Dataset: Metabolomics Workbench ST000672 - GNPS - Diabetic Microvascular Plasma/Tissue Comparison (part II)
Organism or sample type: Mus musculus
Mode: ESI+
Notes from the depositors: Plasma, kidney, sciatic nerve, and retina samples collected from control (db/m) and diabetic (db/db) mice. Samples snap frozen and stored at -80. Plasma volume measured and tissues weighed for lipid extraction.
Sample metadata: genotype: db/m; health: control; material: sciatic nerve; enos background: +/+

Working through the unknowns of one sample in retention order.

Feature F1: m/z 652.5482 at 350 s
88.112 8
131.096 7
155.107 10 = C9H15O2+
184.071 14
261.111 7
262.159 7
335.245 17
335.260 11
337.273 11 = C21H37O3+
339.290 144 = C21H39O3+
353.261 8
353.279 14
599.496 56
599.510 15
617.512 240 = C39H69O5+ (H2O + NH3 lost)
617.542 10
634.614 70
635.453 26
635.494 18
652.547 999 = precursor
Ion formula probably C39H74NO6+.

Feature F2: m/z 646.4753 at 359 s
81.078 9
109.098 17
133.101 14 = C10H13+
147.113 8
211.205 14 = C14H27O+
252.266 8
257.209 161 = C15H29O3+
259.247 11
264.266 41
266.279 27
283.226 87 = C17H31O3+
285.242 115 = C17H33O3+
292.291 6
292.310 8
305.278 16
311.260 17 = C19H35O3+
313.282 22
336.232 30 = C23H30NO+
362.245 104 = C18H37NO4P+
364.264 65
380.221 24 = C17H35NO6P+
390.276 124 = C20H41NO4P+
408.235 20
422.757 7
464.306 7
505.461 183 = C33H61O3+
527.202 8
530.528 13
548.474 54
548.540 8
628.465 12
628.487 8
628.504 33
628.603 122
644.483 8
646.476 999 = precursor
A weak lead: PE O-30:2, C35H68NO7P, [M+H]+.

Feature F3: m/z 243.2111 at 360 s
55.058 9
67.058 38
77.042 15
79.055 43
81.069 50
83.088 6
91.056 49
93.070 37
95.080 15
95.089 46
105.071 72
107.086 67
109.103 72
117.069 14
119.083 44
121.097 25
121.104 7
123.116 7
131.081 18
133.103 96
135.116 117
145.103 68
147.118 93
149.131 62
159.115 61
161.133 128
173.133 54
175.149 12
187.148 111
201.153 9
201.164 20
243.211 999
Ion formula probably C18H27+. A better scan would help confirm this.

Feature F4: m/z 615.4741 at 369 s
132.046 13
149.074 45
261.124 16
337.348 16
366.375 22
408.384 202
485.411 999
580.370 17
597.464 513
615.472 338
Losses from the precursor: H2O to 597.464. Tentative formulas, best first: C34H67N2O5S+, score 0.16. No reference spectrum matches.

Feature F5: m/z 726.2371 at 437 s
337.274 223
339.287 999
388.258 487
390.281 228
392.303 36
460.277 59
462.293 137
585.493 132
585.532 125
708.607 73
Tentative formulas, best first: C36H40NO15+, score 0.17. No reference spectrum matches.

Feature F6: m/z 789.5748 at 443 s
86.098 39
125.000 103 = C2H6O4P+
166.062 21
184.073 999 = C5H15NO4P+
184.856 28
184.962 53
185.075 383
505.348 21
524.371 35
525.372 49
606.551 28
787.097 203
Ion formula probably C42H82N2O9P+.

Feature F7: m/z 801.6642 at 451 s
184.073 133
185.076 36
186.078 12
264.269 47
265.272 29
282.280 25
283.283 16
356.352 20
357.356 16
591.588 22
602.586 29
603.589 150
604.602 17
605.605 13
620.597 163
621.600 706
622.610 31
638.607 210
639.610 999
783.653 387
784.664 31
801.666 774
Losses from the precursor: H2O to 783.653, C6H10O5 to 639.610, C6H12O6 to 621.600. No formula scored well. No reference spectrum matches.

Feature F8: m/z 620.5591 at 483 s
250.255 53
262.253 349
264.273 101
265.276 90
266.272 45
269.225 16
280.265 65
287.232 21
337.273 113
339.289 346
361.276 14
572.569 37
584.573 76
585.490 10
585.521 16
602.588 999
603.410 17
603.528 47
Ion formula C39H74NO4+; adduct and structure open.

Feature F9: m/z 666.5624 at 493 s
252.268 52 = C17H34N+
263.239 30
264.269 280 = C18H34N+
271.241 37
272.245 34
273.253 24
282.279 41 = C18H36NO+
289.255 80
290.255 105
291.258 53
341.304 276 = C21H41O3+
342.308 480
343.311 300
363.290 185 = C23H39O3+
364.292 419
365.296 265
367.281 153
369.302 352 = C22H41O4+
381.299 208 = C23H41O4+
384.381 20
393.302 81 = C24H41O4+
395.317 428 = C24H43O4+
407.316 137 = C25H43O4+
409.331 43 = C25H45O4+
421.331 299 = C26H45O4+
423.344 30
547.470 446 = C35H63O4+
561.490 327
575.503 230 = C37H67O4+ (C3H9NO2 lost)
618.612 73
630.547 39
630.616 274
631.554 999 = C40H73NO4+•
648.557 26
648.628 886
649.565 708 = C40H75NO5+•
Ion formula probably C40H76NO6+. A better scan would help confirm this.

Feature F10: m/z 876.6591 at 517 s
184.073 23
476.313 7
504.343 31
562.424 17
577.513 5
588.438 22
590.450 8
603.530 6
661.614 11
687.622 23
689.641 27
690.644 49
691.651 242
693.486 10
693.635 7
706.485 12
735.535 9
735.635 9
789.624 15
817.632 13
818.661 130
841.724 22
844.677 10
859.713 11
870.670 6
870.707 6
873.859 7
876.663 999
Ion formula probably C44H94NO15+. The call may need more than this one scan.

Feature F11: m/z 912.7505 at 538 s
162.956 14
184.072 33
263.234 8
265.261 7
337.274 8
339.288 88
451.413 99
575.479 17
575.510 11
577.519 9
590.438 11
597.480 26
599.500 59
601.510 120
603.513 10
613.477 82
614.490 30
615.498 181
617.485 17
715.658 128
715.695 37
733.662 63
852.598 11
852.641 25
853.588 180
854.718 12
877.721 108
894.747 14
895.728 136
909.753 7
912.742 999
Ion formula probably C57H100NO7+. The selected precursor is its M+2 isotope peak.

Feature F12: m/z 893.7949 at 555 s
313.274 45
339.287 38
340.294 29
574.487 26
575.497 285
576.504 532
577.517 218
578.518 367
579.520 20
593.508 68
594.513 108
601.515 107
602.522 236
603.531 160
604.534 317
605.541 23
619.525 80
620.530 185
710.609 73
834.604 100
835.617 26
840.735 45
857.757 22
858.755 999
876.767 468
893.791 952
Ion formula C55H106NO7+; adduct and structure open. The selected precursor is its M+1 isotope peak.

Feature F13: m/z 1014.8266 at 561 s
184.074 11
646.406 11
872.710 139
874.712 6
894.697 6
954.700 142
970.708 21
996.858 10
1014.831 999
Ion formula C60H113NNaO9+; adduct and structure open. This ion alone may not settle the call.

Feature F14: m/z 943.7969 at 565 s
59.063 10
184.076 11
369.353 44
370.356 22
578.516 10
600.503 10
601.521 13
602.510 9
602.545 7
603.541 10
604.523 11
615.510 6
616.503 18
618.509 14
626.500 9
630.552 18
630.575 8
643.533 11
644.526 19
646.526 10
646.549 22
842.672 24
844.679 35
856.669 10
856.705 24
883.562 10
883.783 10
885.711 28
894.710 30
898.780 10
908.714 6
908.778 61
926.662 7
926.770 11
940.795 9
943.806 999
Losses from the precursor: NH3 to 926.770, CH3NO to 898.780. No formula scored well. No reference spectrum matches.

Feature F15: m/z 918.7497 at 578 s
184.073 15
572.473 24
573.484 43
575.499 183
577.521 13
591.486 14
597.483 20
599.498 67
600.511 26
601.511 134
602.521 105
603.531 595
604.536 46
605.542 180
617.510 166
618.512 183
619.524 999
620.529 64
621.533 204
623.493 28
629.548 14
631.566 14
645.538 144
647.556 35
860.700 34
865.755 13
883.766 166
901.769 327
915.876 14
Ion formula probably C59H98NO6+. The selected precursor is its M+2 isotope peak.
